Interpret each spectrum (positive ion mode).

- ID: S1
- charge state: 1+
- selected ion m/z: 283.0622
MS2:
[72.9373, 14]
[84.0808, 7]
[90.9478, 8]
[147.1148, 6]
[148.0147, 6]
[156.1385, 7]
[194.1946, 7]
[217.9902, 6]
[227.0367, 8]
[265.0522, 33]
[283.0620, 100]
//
Precursor loses H2O to 265.0522. Elutes at 3.4 min.

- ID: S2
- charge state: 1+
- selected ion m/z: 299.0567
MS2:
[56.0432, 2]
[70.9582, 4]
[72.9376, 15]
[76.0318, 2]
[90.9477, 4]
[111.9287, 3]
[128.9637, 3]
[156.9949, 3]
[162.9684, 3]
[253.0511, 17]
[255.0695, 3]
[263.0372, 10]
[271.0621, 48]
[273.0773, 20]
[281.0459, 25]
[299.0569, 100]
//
Precursor loses H2O to 281.0459, CO to 271.0621, CH2O2 to 253.0511. Elutes at 3.5 min.

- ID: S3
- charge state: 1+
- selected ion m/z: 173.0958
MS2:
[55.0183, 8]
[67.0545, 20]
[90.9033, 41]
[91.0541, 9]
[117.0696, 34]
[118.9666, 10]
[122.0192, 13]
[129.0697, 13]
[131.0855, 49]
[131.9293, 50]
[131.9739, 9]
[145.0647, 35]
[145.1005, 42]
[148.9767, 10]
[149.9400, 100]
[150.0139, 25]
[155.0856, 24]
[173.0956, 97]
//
Ion formula C12H13O+; adduct and structure open. Elutes at 4.3 min.

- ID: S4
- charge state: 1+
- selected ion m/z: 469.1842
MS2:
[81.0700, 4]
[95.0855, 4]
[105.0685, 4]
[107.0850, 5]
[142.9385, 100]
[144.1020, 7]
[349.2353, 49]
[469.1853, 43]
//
Low-mass fragments fit 144.1020 C7H14NO2+, 107.0850 C8H11+. Elutes at 4.8 min.

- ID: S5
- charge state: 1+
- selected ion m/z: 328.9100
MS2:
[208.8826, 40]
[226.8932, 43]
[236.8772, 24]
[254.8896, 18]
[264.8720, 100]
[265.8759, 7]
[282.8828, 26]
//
Reads as inorganic or metal-containing ion. Elutes at 7.7 min.

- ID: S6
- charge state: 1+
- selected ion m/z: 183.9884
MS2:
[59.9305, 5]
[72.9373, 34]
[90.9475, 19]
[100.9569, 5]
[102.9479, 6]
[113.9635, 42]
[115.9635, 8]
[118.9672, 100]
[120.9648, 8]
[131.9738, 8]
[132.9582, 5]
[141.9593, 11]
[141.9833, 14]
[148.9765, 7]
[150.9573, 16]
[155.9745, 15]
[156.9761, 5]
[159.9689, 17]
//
Reads as inorganic or metal-containing ion. Elutes at 7.7 min.

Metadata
Sample origin: Mus musculus
Instrument: Q Exactive
This injection: latitude and longitude as deposited: 42.06 N, 87.67 W; time: post stress; strain: C57BL/6N; material: stool; method: C18 reverse phase, positive mode, Q Exactive; extract: methanol-water (1:1); sleep: ad libitum; treatment: MV
Dataset: ONR Primary - Stool
Keywords: sleep, GNPS, ONR, Stool, Metabolomics
